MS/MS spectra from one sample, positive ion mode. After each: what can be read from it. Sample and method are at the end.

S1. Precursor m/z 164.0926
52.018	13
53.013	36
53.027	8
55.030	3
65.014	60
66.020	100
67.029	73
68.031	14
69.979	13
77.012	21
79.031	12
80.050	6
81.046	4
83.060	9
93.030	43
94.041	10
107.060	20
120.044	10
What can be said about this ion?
Likely 6-dimethylaminopurine, CN(C)c1ncnc2nc[nH]c12 (C7H9N5, [M+H]+). Confidence 0.86. It comes off at 0.5 min.
Annotated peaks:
  107.060 = C6H7N2+
  94.041 = C4H4N3+
  83.060 = C4H7N2+
  80.050 = C5H6N+
  67.029 = C3H3N2+
  65.014 = C3HN2+
  53.013 = C2HN2+
  52.018 = C3H2N+
Candidates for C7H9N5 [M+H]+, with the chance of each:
  6-dimethylaminopurine, CN(C)c1ncnc2nc[nH]c12: 0.86
  not listed: 0.14

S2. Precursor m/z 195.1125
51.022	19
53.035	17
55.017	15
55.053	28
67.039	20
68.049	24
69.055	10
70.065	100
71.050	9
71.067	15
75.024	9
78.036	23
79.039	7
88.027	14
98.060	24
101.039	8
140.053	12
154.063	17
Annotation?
Ion formula probably C10H15N2O2+. Confidence 0.55. It comes off at 0.8 min.
Annotated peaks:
  101.039 = C8H5+
  98.060 = C5H8NO+
  71.050 = C4H7O+
  70.065 = C4H8N+
  68.049 = C4H6N+
  55.053 = C4H7+
  55.017 = C3H3O+
  51.022 = C4H3+
Candidates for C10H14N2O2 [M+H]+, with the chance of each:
  O=C1C2CCCN2C(=O)C2CCCN12: 0.29
  not listed: 0.71

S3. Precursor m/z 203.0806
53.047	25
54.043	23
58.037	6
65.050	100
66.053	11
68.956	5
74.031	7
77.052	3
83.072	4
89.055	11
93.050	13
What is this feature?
Ion formula probably C11H11N2O2+. Another ion of the same compound would help confirm this. Much of the strong signal is not assigned to this ion. It comes off at 0.9 min.

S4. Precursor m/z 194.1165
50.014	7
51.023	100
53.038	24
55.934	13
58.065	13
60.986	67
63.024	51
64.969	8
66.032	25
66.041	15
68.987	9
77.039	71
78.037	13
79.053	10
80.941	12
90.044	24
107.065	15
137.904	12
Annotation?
Ion C11H16NO2+, likely [M+H]+ of C11H15NO2; structure open. Confidence 0.88. It comes off at 0.8 min.
Annotated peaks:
  79.053 = C6H7+
  77.039 = C6H5+
  66.032 = C4H4N+
  63.024 = C5H3+
  58.065 = C3H8N+
  53.038 = C4H5+
  51.023 = C4H3+
Candidates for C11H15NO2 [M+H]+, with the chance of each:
  3,4-Methylenedioxy-N-methylamphetamine (MDMA), CNC(C)Cc1ccc2c(c1)OCO2: 0.09
  2-(2,5-dimethyl-1,3-benzodioxol-2-yl)ethanamine, Cc1ccc2c(c1)OC(C)(CCN)O2: 0.05
  1,3-Benzodioxolylbutanamine, CCC(N)Cc1ccc2c(c1)OCO2: 0.05
  not listed: 0.81

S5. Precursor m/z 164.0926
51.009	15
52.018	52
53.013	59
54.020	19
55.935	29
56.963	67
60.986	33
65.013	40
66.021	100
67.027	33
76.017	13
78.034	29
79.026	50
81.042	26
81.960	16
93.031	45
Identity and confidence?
Ion C7H10N5+, likely [M+H]+ of C7H9N5; structure open. Confidence 0.85. It comes off at 0.5 min.
Annotated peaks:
  78.034 = C5H4N+
  65.013 = C3HN2+
  53.013 = C2HN2+
  52.018 = C3H2N+
Candidates, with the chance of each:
  6-dimethylaminopurine, CN(C)c1ncnc2nc[nH]c12 as [M+H]+: 0.29
  CNc1ncc2c(ncn2C)n1 as [M+H]+ (in silico): 0.07
  3,9-dimethyladenine, Cn1cnc2c(N)nc[n+](C)c21 as [M]+: 0.05
  not listed: 0.59

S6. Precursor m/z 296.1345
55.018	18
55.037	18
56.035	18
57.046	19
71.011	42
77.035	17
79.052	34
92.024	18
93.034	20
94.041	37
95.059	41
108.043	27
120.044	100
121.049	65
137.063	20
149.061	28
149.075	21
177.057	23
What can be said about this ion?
[M+H]+ of C12H17N5O4; best candidate, uncertain: N6,N6-Dimethyladenosine, CN(C)c1ncnc2c1ncn2C1OC(CO)C(O)C1O. Confidence 0.56. It comes off at 0.7 min.
Annotated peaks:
  120.044 = C7H6NO+
  95.059 = C5H7N2+
  93.034 = C6H5O+
  92.024 = C4H2N3+
  55.018 = C3H3O+
Candidates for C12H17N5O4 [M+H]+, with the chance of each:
  N6,N6-Dimethyladenosine, CN(C)c1ncnc2c1ncn2C1OC(CO)C(O)C1O: 0.56
  CN(C)c1ncnc2ncn(C3OC(CO)C(O)C3O)c12: 0.08
  N(6),2'-O-dimethyladenosine, CNc1ncnc2c1ncn2C1OC(CO)C(O)C1OC: 0.05
  not listed: 0.31

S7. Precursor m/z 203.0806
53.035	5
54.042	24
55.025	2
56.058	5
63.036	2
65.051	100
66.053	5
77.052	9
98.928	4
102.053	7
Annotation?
Ion formula probably C11H11N2O2+. Another ion of the same compound would help confirm this. Much of the strong signal is not assigned to this ion. It comes off at 0.9 min.

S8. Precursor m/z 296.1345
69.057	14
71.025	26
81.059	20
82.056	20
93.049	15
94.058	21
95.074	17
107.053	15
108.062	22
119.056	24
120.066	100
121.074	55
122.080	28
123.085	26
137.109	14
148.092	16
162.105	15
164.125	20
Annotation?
Likely N6,N6-Dimethyladenosine, CN(C)c1ncnc2c1ncn2C1OC(CO)C(O)C1O (C12H17N5O4, [M+H]+). A better scan would help confirm this. Confidence 0.77. It comes off at 0.7 min.
Annotated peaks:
  120.066 = C4H10NO3+
  71.025 = C2H3N2O+
Candidates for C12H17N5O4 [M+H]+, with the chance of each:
  N6,N6-Dimethyladenosine, CN(C)c1ncnc2c1ncn2C1OC(CO)C(O)C1O: 0.77
  not listed: 0.23

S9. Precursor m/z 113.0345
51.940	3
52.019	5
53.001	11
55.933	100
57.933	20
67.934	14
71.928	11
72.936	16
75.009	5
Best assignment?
Ion C4H5N2O2+, likely [M+H]+ of C4H4N2O2; structure open. Much of the strong signal is not assigned to this ion. It comes off at 0.5 min.

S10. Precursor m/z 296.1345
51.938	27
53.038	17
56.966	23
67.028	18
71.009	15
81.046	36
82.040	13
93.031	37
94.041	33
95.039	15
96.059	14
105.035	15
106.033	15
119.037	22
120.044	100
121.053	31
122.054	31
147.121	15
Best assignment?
Likely N6,N6-Dimethyladenosine, CN(C)c1ncnc2c1ncn2C1OC(CO)C(O)C1O (C12H17N5O4, [M+H]+). Confidence 0.82. It comes off at 0.7 min.
Annotated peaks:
  120.044 = C7H6NO+
  105.035 = C7H5O+
  82.040 = C3H4N3+
  81.046 = C4H5N2+
  67.028 = C3H3N2+
  53.038 = C4H5+
Candidates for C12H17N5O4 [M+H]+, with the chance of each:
  N6,N6-Dimethyladenosine, CN(C)c1ncnc2c1ncn2C1OC(CO)C(O)C1O: 0.82
  not listed: 0.18

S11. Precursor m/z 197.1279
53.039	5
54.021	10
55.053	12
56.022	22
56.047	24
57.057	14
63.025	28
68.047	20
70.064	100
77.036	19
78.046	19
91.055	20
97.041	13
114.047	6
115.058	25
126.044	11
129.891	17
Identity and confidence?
Ion formula probably C10H17N2O2+. Confidence 0.74. It comes off at 0.9 min.
Annotated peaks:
  97.041 = C4H5N2O+
  91.055 = C7H7+
  70.064 = C4H8N+
  55.053 = C4H7+
  53.039 = C4H5+

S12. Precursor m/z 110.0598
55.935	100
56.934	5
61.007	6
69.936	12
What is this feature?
Ion formula probably C6H8NO+. Much of the strong signal is not assigned to this ion. It comes off at 0.4 min.

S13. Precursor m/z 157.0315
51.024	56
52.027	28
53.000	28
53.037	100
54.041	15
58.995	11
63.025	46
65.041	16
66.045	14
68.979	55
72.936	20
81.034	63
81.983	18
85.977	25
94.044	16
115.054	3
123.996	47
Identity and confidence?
Ion C7H9O2S+, likely [M+H]+ of C7H8O2S; structure open. A better scan would help confirm this. Confidence 0.83. It comes off at 0.9 min.
Annotated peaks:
  81.034 = C5H5O+
  68.979 = C3HS+
  58.995 = C2H3S+
  53.037 = C4H5+
  51.024 = C4H3+

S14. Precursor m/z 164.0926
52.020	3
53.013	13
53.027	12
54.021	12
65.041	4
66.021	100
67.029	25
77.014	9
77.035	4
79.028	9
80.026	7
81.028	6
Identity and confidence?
Likely 6-dimethylaminopurine, CN(C)c1ncnc2nc[nH]c12 (C7H9N5, [M+H]+). Confidence 0.84. It comes off at 0.5 min.
Annotated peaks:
  80.026 = C3H2N3+
  79.028 = C4H3N2+
  77.014 = C4HN2+
  67.029 = C3H3N2+
  53.013 = C2HN2+
Candidates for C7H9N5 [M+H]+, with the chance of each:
  6-dimethylaminopurine, CN(C)c1ncnc2nc[nH]c12: 0.84
  not listed: 0.16

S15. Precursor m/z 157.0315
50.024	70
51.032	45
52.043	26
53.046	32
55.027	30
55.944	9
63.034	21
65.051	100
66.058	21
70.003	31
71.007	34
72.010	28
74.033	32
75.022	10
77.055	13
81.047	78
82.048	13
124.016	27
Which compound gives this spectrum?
Composition C7H9O2S+; not identified further. A better scan would help confirm this. Much of the strong signal is not assigned to this ion. It comes off at 0.9 min.

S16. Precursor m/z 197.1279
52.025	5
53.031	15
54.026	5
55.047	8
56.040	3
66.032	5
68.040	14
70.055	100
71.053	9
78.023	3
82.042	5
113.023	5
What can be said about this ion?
Ion formula probably C10H17N2O2+. A better scan would help confirm this. Much of the strong signal is not assigned to this ion. It comes off at 1.0 min.

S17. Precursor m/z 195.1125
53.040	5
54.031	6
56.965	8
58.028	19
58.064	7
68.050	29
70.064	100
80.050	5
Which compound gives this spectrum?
[M+H]+ of C10H14N2O2; probably O=C1C2CCCN2C(=O)C2CCCN12 or a near isomer. Confidence 0.72. It comes off at 0.9 min.
Annotated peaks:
  80.050 = C5H6N+
  70.064 = C4H8N+
  68.050 = C4H6N+
  58.064 = C3H8N+
  58.028 = C2H4NO+
  53.040 = C4H5+
Candidates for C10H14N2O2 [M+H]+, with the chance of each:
  O=C1C2CCCN2C(=O)C2CCCN12: 0.72
  C=CCC1NC(=O)C2CCCN2C1=O: 0.05
  not listed: 0.23

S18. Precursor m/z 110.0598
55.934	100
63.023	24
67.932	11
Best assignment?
Ion formula probably C6H8NO+. Much of the strong signal is not assigned to this ion. It comes off at 0.4 min.

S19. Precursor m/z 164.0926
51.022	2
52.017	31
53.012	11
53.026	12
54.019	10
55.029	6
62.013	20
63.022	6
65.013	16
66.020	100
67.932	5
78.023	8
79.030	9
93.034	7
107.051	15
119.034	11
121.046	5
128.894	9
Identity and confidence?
Likely 6-dimethylaminopurine, CN(C)c1ncnc2nc[nH]c12 (C7H9N5, [M+H]+). Confidence 0.76. It comes off at 0.6 min.
Annotated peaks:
  119.034 = C5H3N4+
  79.030 = C4H3N2+
  65.013 = C3HN2+
  55.029 = C2H3N2+
  53.012 = C2HN2+
  52.017 = C3H2N+
Candidates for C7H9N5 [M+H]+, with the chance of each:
  6-dimethylaminopurine, CN(C)c1ncnc2nc[nH]c12: 0.76
  N,N-dimethylpurin-4-amine, CN(C)C12N=CN=CC1=NC=N2: 0.05
  not listed: 0.19

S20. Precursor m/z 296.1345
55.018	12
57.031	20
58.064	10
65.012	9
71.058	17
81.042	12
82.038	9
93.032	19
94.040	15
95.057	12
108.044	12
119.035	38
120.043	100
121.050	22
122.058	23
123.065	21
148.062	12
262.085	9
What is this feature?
Likely N6,N6-Dimethyladenosine, CN(C)c1ncnc2c1ncn2C1OC(CO)C(O)C1O (C12H17N5O4, [M+H]+). Confidence 0.82. It comes off at 0.7 min.
Annotated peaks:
  148.062 = C6H6N5+
  120.043 = C7H6NO+
  119.035 = C5H3N4+
  108.044 = C6H6NO+
  94.040 = C4H4N3+
  93.032 = C6H5O+
  65.012 = C3HN2+
  58.064 = C3H8N+
  55.018 = C3H3O+
Candidates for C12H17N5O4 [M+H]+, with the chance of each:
  N6,N6-Dimethyladenosine, CN(C)c1ncnc2c1ncn2C1OC(CO)C(O)C1O: 0.82
  not listed: 0.18

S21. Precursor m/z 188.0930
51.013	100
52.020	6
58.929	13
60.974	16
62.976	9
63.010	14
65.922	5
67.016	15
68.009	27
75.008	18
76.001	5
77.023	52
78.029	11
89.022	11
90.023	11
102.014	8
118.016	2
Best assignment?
Small ions: 75.008 C2H3O3+. It comes off at 1.0 min.

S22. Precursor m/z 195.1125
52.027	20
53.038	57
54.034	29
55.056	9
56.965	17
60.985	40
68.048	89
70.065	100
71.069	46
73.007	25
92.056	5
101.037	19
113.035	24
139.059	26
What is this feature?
[M+H]+ of C10H14N2O2; a weak lead is O=C1C2CCCN2C(=O)C2CCCN12 or something close to it. A better scan would help confirm this. Confidence 0.69. It comes off at 0.9 min.
Annotated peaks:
  113.035 = C4H5N2O2+
  101.037 = C8H5+
  70.065 = C4H8N+
  68.048 = C4H6N+
  54.034 = C3H4N+
  53.038 = C4H5+
Candidates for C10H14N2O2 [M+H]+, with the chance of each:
  O=C1C2CCCN2C(=O)C2CCCN12: 0.69
  C=CCC1NC(=O)C2CCCN2C1=O: 0.04
  not listed: 0.27

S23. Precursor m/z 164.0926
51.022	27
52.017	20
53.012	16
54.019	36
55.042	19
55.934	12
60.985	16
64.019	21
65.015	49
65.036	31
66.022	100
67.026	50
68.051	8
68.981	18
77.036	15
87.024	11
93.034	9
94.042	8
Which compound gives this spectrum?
Composition C7H10N5+; not identified further. A better scan would help confirm this. Much of the strong signal is not assigned to this ion. It comes off at 0.7 min.

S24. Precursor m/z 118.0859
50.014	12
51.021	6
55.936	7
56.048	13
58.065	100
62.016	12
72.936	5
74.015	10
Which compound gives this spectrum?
Ion formula probably C5H12NO2+. Confidence 0.84. It comes off at 0.8 min.
Annotated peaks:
  58.065 = C3H8N+
  56.048 = C3H6N+
  51.021 = C4H3+

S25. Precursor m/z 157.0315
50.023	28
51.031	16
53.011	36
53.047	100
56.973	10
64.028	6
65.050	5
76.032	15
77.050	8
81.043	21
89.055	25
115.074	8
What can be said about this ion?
Composition C7H9O2S+; not identified further. A better scan would help confirm this. Much of the strong signal is not assigned to this ion. It comes off at 0.9 min.

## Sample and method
Organism or sample type: Antarctic bacteria
MS platform: Agilent QTOF
Preparation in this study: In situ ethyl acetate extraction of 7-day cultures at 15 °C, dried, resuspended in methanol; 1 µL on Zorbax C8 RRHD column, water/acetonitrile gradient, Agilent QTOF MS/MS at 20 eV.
This injection: medium: YES
Study: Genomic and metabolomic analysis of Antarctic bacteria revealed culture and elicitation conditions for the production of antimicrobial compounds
